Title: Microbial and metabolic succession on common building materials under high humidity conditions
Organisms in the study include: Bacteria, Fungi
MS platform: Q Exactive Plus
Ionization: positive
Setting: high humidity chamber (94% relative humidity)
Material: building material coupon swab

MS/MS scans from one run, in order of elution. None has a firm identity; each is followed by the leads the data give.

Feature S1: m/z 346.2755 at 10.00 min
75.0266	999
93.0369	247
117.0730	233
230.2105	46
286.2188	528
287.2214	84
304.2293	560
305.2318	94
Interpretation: Precursor loses C3H6 to 304.2293. Candidate ion formulas, none certain: C19H40NO2S+ (score 0.56, explains 81%). Top candidate: [M+H]+ of C19H39NO2S. Assuming C19H40NO2S+: fragments: 304.2293 C16H34NO2S+, 286.2188 C16H32NOS+, 230.2105 C13H28NO2+, 117.0730 C6H13S+, 93.0369 C3H9OS+, 75.0266 C3H7S+.

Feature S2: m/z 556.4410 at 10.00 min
57.0704	224	C4H9+
71.0860	211	C5H11+
72.9187	56
87.0446	53	C4H7O2+
89.0599	999	C4H9O2+
133.0855	433	C6H13O3+
455.7208	76
Interpretation: [M+NH4]+ of C28H58O9; a weak lead is Octaethylene glycol monododecyl ether, CCCCCCCCCCCCOCCOCCOCCOCCOCCOCCOCCOCCO or something close to it. Class: Organooxygen compounds.
Structure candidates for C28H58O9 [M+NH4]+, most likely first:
- Octaethylene glycol monododecyl ether, CCCCCCCCCCCCOCCOCCOCCOCCOCCOCCOCCOCCO 0.69
- none of these 0.31

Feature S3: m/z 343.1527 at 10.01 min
75.0264	43
98.9843	56
105.0338	631	C7H5O+
163.0751	999	C10H11O2+
164.0785	67
203.1083	45
283.2744	41
291.6815	56
301.1402	155
Interpretation: [M+H]+ of C20H22O5; a weak lead is Di(propylene glycol) dibenzoate, CC(COCC(C)OC(=O)c1ccccc1)OC(=O)c1ccccc1 or something close to it. A better scan would help confirm this.
Structure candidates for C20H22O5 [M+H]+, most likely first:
- Di(propylene glycol) dibenzoate, CC(COCC(C)OC(=O)c1ccccc1)OC(=O)c1ccccc1 0.44
- 2-(2-benzoyloxypropoxy)propyl benzoate, CC(COC(=O)c1ccccc1)OCC(C)OC(=O)c1ccccc1 0.17
- 3-(3-benzoyloxypropoxy)propyl benzoate, O=C(OCCCOCCCOC(=O)c1ccccc1)c1ccccc1 0.08
- 2-(1-benzoyloxypropan-2-yloxy)propyl benzoate, CC(COC(=O)c1ccccc1)OC(C)COC(=O)c1ccccc1 0.05
- 3-(2-benzoyloxypropoxy)propyl benzoate, CC(COCCCOC(=O)c1ccccc1)OC(=O)c1ccccc1 0.03
- none of these 0.23

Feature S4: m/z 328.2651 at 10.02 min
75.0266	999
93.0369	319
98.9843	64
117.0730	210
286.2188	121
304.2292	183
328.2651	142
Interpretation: Precursor loses C3H6 to 286.2188. Candidate ion formulas, none certain: C19H38NOS+ (score 0.18, explains 57%).

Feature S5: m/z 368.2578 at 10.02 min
70.0656	84	C4H8N+
88.0760	463	C4H10NO+
106.0864	999	C4H12NO2+
307.2614	75
368.2591	158	C24H34NO2+ (precursor)
Interpretation: Tentative composition C24H34NO2+. A better scan would help confirm this.

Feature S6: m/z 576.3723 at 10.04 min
57.0705	108	C4H9+
71.0817	54
90.0233	48
97.1014	87	C7H13+
125.0960	259	C8H13O+
149.0237	139	C8H5O3+
171.1009	539	C9H15O3+
189.1123	313	C9H17O4+
227.1273	999	C12H19O4+
371.2412	360	C20H35O6+
397.2246	105
Interpretation: Tentative composition C29H54NO10+.

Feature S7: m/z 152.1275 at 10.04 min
59.0498	146	C3H7O+
73.0653	999	C4H9O+
88.0044	155
89.0023	72
89.0600	534	C4H9O2+
97.0098	62
100.0141	50
111.0443	41
111.9685	63
115.9639	161
117.0908	145	C6H13O2+
133.9743	100
135.1012	351	C6H15O3+
138.9802	52
Interpretation: [M+NH4]+ of C6H14O3; best candidate, uncertain: 2-(2-Ethoxyethoxy)ethanol, CCOCCOCCO.
Structure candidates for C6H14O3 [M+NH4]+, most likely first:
- 2-(2-Ethoxyethoxy)ethanol, CCOCCOCCO 0.65
- none of these 0.35

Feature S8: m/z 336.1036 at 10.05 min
114.0913	51
127.0541	57	C10H7+
145.0643	999	C10H9O+
146.0684	63
149.0235	137
155.0596	329
191.0154	677	C10H7O2S+
319.0773	492	C20H15O2S+
320.0808	50
Interpretation: Tentative composition C20H18NO2S+. Another ion of the same compound would help confirm this.
